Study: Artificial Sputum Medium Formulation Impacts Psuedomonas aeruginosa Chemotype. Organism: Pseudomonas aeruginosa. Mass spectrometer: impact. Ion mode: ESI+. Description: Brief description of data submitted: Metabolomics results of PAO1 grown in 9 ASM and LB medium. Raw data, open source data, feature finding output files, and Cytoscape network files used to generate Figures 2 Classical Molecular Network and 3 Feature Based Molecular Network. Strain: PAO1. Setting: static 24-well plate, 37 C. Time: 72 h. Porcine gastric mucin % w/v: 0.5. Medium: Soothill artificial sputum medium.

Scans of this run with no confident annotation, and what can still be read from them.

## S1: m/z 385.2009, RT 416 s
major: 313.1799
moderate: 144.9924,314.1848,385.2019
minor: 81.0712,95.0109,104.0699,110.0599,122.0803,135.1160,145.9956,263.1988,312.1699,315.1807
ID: Ion formula probably C18H34NaO5S+. A better scan would help confirm this. Estimated probability 0.59.
Peak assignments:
  95.0109 C3H4NaO2+
  135.1160 C10H15+
  144.9924 C3H6NaO3S+
  313.1799 C15H30NaO3S+ loss of C3H4O2
  385.2019 precursor

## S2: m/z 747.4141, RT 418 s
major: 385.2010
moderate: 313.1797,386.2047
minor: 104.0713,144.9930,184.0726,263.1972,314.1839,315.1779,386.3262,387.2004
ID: Ion formula probably C36H68NaO10S2+. Estimated probability 0.81.
Peak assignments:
  144.9930 C3H6NaO3S+
  263.1972 C15H28NaO2+

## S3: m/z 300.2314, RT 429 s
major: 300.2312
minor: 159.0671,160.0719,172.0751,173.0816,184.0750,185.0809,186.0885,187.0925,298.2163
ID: Tentatively 2-Undecyl-4(1H)-quinolinone, CCCCCCCCCCCc1cc(=O)c2ccccc2[nH]1 or a related isomer (C20H29NO, [M+H]+). Likely class: Quinolines and derivatives. Estimated probability 0.68.
Peak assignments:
  159.0671 C10H9NO+•
  172.0751 C11H10NO+
  300.2312 precursor
Candidates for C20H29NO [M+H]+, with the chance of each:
  2-Undecyl-4(1H)-quinolinone, CCCCCCCCCCCc1cc(=O)c2ccccc2[nH]1, p=68%
  none of these, p=32%

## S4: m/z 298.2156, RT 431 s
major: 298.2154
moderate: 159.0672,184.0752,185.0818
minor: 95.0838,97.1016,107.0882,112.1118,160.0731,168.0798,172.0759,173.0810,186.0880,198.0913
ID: Formula candidates: C20H28NO+, score 0.82. If right, neutral C20H27NO, [M+H]+. Assuming C20H28NO+: fragments: 198.0913 C13H12NO+, 184.0752 C12H10NO+, 172.0759 C11H10NO+, 168.0798 C12H10N+, 112.1118 C7H14N+, 97.1016 C7H13+.

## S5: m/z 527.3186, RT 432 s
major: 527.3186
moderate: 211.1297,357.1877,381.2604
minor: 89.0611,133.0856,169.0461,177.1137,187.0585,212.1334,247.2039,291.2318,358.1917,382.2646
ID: [M+Na]+ of C26H48O9; probably Rha-C10-C10, CCCCCCCC(CC(=O)O)OC(=O)CC(CCCCCCC)OC1OC(C)C(O)C(O)C1O or a near isomer. Likely class: Fatty Acyls. Estimated probability 0.81.
Peak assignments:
  133.0856 C6H13O3+
  169.0461 C6H10NaO4+
  187.0585 C8H11O5+
  211.1297 C10H20NaO3+
  291.2318 C19H31O2+
  381.2604 C20H38NaO5+
  527.3186 precursor
Candidates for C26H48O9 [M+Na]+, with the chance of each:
  Rha-C10-C10, CCCCCCCC(CC(=O)O)OC(=O)CC(CCCCCCC)OC1OC(C)C(O)C(O)C1O, p=81%
  none of these, p=19%

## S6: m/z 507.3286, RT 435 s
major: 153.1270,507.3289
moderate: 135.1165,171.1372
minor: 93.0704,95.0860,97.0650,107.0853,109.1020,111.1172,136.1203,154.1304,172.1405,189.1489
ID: Formula candidates: C29H47O7+, score 0.44. Fragments with one fitting formula: 135.1165 C10H15+.

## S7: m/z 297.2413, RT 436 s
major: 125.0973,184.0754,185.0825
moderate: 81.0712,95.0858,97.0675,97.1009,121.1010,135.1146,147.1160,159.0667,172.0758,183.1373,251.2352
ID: Mass differences fit CH2O2 to 251.2352. Fragments with one fitting formula: 121.1010 C9H13+, 97.1009 C7H13+, 95.0858 C7H11+.

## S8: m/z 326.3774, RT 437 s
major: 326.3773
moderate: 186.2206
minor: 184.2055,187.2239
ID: [M]+ of C22H48N; probably Didecyl-dimethylammonium, CCCCCCCCCC[N+](C)(C)CCCCCCCCCC or a near isomer. Likely class: Organonitrogen compounds. Estimated probability 0.81.
Peak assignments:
  184.2055 C12H26N+
  186.2206 C12H28N+
  326.3773 precursor
Candidates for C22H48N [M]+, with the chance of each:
  Didecyl-dimethylammonium, CCCCCCCCCC[N+](C)(C)CCCCCCCCCC, p=81%
  none of these, p=19%

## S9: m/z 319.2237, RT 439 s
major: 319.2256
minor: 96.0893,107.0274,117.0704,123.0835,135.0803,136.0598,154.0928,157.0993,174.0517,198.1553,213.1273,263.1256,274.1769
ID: The ion is C18H32NaO3+. This ion alone may not settle the call.

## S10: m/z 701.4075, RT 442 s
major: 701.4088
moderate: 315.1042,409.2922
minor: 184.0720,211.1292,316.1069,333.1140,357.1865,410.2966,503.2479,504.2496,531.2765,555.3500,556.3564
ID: Formula candidates: C41H54FN4O5+, score 0.26. Mass differences fit C6H10O4 to 555.3500.

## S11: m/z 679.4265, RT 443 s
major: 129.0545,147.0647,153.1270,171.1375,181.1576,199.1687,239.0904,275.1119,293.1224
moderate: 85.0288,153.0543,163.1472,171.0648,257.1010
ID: Tentatively CCCCCCCCCC(CC(=O)OC(CCCCCCC)CC(=O)O)OC1OC(C)C(O)C(O)C1OC1OC(C)C(O)C(O)C1O or a related isomer (C34H62O13, [M+H]+). Likely class: Fatty Acyls. Estimated probability 0.52.
Peak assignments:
  85.0288 C4H5O2+
  129.0545 C6H9O3+
  147.0647 C6H11O4+
  153.0543 C8H9O3+
  153.1270 C10H17O+
  163.1472 C12H19+
  171.0648 C8H11O4+
  171.1375 C10H19O2+
  181.1576 C12H21O+
  199.1687 C12H23O2+
  239.0904 C12H15O5+
  257.1010 C12H17O6+
  275.1119 C12H19O7+
  293.1224 C12H21O8+
Candidates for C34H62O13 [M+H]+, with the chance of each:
  CCCCCCCCCC(CC(=O)OC(CCCCCCC)CC(=O)O)OC1OC(C)C(O)C(O)C1OC1OC(C)C(O)C(O)C1O, p=18%
  CCCCCCCCCC(CC(=O)O)OC(=O)CC(CCCCCCC)OC1OC(C)C(O)C(O)C1OC1OC(C)C(O)C(O)C1O, p=14%
  none of these, p=68%

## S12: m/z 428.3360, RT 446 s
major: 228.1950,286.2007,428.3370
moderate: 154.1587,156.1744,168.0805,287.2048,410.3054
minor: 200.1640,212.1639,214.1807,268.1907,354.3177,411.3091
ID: Formula candidates: C24H46NO5+, score 0.89. Assuming C24H46NO5+: assigned ions: 286.2007 C15H28NO4+, 268.1907 C15H26NO3+, 228.1950 C13H26NO2+, 214.1807 C12H24NO2+, 212.1639 C12H22NO2+, 200.1640 C11H22NO2+, 168.0805 C12H10N+, 156.1744 C10H22N+, 154.1587 C10H20N+.

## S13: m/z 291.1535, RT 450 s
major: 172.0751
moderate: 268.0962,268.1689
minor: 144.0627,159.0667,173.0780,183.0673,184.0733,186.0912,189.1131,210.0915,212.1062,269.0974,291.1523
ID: Probably not a sample metabolite as such: calcium adduct ion, CaC12H29NO2S+. Estimated probability 0.52.

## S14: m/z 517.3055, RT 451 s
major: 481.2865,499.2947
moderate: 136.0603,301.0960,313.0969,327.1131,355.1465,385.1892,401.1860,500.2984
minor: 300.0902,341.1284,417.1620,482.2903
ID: Mass differences fit H2O to 499.2947, 2 H2O to 481.2865.

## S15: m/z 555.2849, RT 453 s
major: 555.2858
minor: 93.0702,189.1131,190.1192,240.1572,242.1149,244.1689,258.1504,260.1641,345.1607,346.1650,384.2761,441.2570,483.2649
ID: Fragments with one fitting formula: 93.0702 C7H9+.
